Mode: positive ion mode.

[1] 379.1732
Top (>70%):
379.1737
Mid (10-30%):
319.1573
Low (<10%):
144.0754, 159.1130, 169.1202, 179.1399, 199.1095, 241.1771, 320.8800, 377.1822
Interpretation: Ion formula probably C18H28NaO7+. A better scan would help confirm this. Retention 270 s.

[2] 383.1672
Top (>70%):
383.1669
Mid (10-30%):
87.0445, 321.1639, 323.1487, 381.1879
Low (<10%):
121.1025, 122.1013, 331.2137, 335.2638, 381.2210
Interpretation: Ion formula probably C17H28NaO8+. A better scan would help confirm this. Retention 274 s.

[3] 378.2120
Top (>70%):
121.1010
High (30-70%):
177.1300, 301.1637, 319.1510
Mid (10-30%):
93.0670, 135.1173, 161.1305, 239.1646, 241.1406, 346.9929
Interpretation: Ion formula probably C17H32NO8+. Retention 275 s.

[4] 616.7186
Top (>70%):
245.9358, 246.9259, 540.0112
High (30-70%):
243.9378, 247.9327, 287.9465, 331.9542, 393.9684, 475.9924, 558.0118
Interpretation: Likely inorganic or metal-containing ion. A better scan would help confirm this. (p = 0.78). Retention 273 s.

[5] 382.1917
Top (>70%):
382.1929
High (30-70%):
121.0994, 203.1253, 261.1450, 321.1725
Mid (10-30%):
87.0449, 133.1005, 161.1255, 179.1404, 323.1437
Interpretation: Ion formula probably C22H25FN3O2+. A better scan would help confirm this. Retention 279 s.

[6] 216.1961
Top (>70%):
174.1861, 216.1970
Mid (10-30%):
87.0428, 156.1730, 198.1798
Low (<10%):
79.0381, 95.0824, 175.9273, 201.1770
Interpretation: Precursor loses C2H2O to 174.1861. Retention 268 s.

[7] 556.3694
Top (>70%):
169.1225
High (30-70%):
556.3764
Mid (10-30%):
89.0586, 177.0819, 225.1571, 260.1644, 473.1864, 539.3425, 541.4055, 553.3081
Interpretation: Precursor loses NH3 to 539.3425. Fragments with one fitting formula: 169.1225 C10H17O2+, 89.0586 C4H9O2+. Often a marker: 89.0586 (polyethylene glycol unit); isomers are possible. Retention 278 s.

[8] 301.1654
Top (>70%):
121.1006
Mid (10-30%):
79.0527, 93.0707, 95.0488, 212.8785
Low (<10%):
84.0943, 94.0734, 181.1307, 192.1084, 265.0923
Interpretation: Likely formula C15H24O6 ([M+H]+, ion C15H25O6+). A better scan would help confirm this. (p = 0.72). Retention 276 s.
Fragment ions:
  m/z 93.0707 C7H9+
  m/z 95.0488 C6H7O+
  m/z 121.1006 C9H13+

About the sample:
Species: Homo sapiens
Mass spectrometer: maXis
Preparation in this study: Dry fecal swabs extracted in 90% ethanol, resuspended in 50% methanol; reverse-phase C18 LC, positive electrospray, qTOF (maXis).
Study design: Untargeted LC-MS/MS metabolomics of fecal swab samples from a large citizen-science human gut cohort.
Sample metadata: extract: 90% ethanol, resuspended in 50% methanol; material: feces
Title: AmericanGut3K dataset
Repository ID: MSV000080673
